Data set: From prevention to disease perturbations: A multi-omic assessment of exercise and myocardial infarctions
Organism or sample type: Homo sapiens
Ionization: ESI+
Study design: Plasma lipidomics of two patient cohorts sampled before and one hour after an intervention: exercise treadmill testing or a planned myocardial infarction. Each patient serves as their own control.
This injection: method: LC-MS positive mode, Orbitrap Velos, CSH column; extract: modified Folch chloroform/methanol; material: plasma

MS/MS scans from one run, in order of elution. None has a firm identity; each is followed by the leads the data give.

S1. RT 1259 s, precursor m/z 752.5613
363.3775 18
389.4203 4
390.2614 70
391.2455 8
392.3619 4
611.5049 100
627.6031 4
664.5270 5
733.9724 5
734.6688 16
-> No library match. Ranked ion formulas (unconfirmed): C41H79NNaO9+ 0.10.

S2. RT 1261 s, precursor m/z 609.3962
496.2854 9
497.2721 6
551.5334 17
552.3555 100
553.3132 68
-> Best ion formula, uncertain: C38H56O4P+. The selected precursor is its M+2 isotope peak.

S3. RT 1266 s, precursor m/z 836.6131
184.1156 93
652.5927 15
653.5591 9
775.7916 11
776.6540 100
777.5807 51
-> Best ion formula, uncertain: C48H87NO8P+. Some main peaks are unassigned, so the spectrum may be mixed.

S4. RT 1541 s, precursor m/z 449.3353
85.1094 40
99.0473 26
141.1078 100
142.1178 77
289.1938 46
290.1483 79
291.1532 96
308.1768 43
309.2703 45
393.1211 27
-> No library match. No formula scored well.

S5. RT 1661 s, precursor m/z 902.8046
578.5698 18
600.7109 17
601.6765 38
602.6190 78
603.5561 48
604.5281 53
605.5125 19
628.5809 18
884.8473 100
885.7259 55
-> Best ion formula, uncertain: C57H106NO6+. The selected precursor is its M+2 isotope peak.

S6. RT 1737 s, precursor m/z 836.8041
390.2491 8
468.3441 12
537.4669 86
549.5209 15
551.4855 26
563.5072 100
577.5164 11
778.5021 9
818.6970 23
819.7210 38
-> Best ion formula, uncertain: C53H106NO5+. Some main peaks are unassigned, so the spectrum may be mixed.

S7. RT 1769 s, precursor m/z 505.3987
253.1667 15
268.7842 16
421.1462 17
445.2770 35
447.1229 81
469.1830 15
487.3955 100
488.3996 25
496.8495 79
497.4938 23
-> Best ion formula, uncertain: C30H53N2O4+.
